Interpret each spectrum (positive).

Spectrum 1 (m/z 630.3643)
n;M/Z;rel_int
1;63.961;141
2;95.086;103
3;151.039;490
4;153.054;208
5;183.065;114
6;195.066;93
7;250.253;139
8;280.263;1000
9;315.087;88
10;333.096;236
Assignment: Low-mass fragments fit 95.086 C7H11+. Retention time: 300 s.

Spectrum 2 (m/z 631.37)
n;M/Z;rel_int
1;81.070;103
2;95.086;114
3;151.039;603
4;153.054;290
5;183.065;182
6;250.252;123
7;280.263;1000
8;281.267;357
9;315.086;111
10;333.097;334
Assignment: Low-mass fragments fit 153.054 C8H9O3+, 95.086 C7H11+, 81.070 C6H9+. Retention time: 301 s.

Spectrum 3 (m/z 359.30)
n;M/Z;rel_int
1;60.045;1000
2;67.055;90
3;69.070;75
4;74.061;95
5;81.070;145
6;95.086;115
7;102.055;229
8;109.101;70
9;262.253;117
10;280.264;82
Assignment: Composition C20H40NO4+; not identified further. What was isolated is the M+1 isotope of that ion. (p = 0.98). Retention time: 301 s.

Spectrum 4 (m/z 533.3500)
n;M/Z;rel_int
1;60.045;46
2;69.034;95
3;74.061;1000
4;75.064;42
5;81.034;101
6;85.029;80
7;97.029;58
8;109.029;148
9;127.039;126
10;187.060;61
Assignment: Low-mass fragments fit 127.039 C6H7O3+, 109.029 C6H5O2+, 97.029 C5H5O2+, 85.029 C4H5O2+, 81.034 C5H5O+, 74.061 C3H8NO+, 69.034 C4H5O+. Retention time: 303 s.

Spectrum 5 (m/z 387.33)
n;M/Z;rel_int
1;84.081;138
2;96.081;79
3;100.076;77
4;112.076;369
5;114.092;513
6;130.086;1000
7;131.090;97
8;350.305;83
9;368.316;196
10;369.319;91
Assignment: Tentative composition C22H44NO4+. What was isolated is the M+1 isotope of that ion. (p = 0.89). Retention time: 304 s.

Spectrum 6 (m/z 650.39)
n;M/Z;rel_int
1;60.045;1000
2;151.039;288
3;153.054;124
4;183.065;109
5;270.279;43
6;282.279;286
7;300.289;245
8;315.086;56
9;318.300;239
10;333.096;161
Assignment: Low-mass fragments fit 60.045 C2H6NO+. Retention time: 310 s.

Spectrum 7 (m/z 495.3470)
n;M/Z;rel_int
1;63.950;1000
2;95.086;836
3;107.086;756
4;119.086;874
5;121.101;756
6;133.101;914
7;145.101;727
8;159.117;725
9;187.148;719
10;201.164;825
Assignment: Low-mass fragments fit 159.117 C12H15+, 145.101 C11H13+, 133.101 C10H13+, 119.086 C9H11+, 107.086 C8H11+, 95.086 C7H11+. Retention time: 310 s.

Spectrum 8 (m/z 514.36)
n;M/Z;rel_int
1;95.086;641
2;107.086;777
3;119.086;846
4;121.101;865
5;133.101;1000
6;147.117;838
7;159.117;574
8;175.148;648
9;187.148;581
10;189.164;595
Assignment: Low-mass fragments fit 159.117 C12H15+, 147.117 C11H15+, 133.101 C10H13+, 119.086 C9H11+, 107.086 C8H11+, 95.086 C7H11+. Retention time: 311 s.

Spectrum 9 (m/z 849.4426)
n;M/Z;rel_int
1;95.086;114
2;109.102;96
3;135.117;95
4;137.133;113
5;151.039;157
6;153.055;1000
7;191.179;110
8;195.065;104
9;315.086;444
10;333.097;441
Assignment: Low-mass fragments fit 153.055 C8H9O3+, 137.133 C10H17+, 109.102 C8H13+, 95.086 C7H11+. Retention time: 311 s.

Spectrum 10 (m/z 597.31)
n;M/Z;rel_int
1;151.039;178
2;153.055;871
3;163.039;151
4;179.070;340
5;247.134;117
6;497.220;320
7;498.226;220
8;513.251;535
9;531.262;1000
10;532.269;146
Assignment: Low-mass fragments fit 153.055 C8H9O3+. Retention time: 312 s.

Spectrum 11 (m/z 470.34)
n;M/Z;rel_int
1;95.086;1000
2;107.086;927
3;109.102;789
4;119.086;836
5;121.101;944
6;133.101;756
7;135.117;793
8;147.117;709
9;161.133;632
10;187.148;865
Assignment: Low-mass fragments fit 161.133 C12H17+, 147.117 C11H15+, 133.101 C10H13+, 119.086 C9H11+, 109.102 C8H13+, 107.086 C8H11+, 95.086 C7H11+. Retention time: 314 s.

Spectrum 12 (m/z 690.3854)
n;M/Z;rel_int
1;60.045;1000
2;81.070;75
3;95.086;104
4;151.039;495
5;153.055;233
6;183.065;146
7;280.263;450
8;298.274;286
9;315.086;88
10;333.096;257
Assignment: Low-mass fragments fit 153.055 C8H9O3+, 95.086 C7H11+, 81.070 C6H9+, 60.045 C2H6NO+. Retention time: 314 s.

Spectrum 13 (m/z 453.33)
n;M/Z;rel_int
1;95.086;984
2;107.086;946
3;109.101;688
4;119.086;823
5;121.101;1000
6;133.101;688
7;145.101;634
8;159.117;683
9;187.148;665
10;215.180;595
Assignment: Low-mass fragments fit 159.117 C12H15+, 145.101 C11H13+, 133.101 C10H13+, 119.086 C9H11+, 109.101 C8H13+, 107.086 C8H11+, 95.086 C7H11+. Retention time: 315 s.

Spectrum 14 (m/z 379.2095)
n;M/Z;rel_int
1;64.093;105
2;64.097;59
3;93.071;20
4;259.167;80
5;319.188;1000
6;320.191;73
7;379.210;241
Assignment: Not annotated. Retention time: 315 s.

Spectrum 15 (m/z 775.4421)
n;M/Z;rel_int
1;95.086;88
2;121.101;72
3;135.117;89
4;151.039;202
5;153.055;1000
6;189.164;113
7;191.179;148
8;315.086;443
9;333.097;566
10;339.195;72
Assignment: Low-mass fragments fit 153.055 C8H9O3+, 95.086 C7H11+. Retention time: 316 s.

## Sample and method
Source: Euphorbiaceae
Instrument: Q-Exactive Plus
Preparation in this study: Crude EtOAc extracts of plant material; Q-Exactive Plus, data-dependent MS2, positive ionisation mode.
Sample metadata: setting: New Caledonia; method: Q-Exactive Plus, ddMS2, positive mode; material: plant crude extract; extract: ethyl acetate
Title: New Caledonian Euphorbiaceae part1
Tags: euphorbiaceae, new-caledonia
Repository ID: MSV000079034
